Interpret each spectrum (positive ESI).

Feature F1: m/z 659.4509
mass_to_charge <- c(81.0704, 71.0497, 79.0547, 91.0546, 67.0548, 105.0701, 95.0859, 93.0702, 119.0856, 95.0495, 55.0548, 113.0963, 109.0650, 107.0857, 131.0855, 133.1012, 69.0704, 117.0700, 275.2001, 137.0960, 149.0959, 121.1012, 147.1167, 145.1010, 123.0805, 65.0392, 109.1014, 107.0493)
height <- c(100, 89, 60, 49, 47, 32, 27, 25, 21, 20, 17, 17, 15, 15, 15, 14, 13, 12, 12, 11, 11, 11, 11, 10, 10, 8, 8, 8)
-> Tentative composition C39H63O8+. Confidence 0.59. It comes off at 1036 s.
Annotated peaks: 55.0548 C4H7+; 65.0392 C5H5+; 67.0548 C5H7+; 69.0704 C5H9+; 71.0497 C4H7O+; 79.0547 C6H7+; 81.0704 C6H9+; 91.0546 C7H7+; 93.0702 C7H9+; 95.0495 C6H7O+; 95.0859 C7H11+; 105.0701 C8H9+; 107.0493 C7H7O+; 107.0857 C8H11+; 109.0650 C7H9O+; 109.1014 C8H13+; 113.0963 C7H13O+; 117.0700 C9H9+; 119.0856 C9H11+; 121.1012 C9H13+; 123.0805 C8H11O+; 131.0855 C10H11+; 133.1012 C10H13+; 137.0960 C9H13O+; 145.1010 C11H13+; 147.1167 C11H15+; 149.0959 C10H13O+

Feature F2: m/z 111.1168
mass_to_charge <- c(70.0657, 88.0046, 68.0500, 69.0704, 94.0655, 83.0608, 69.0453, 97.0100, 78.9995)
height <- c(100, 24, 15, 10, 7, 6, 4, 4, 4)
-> Low-mass fragments fit 69.0704 C5H9+. It comes off at 1038 s.

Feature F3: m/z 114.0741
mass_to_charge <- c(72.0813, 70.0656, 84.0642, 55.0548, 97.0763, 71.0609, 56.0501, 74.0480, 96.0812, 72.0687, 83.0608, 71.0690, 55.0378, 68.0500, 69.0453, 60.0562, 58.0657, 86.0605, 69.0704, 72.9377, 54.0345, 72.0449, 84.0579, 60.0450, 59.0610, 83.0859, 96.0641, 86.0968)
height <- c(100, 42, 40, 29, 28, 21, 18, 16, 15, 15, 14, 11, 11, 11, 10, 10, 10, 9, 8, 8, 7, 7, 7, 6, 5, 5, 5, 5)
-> Precursor loses CH2O to 84.0642. It comes off at 1039 s.

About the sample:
Sample origin: Arabidopsis thaliana
Acquired on: Q Exactive
Sample: setting: ambient light; treatment: wounding; material: leaves; genotype: wild type (Col); method: C18 reverse phase, positive ESI, Q Exactive; time: 3 h after wounding; extract: methanol-water (1:1)
Dataset: Athaliana WT mutant 0-6h positive mode
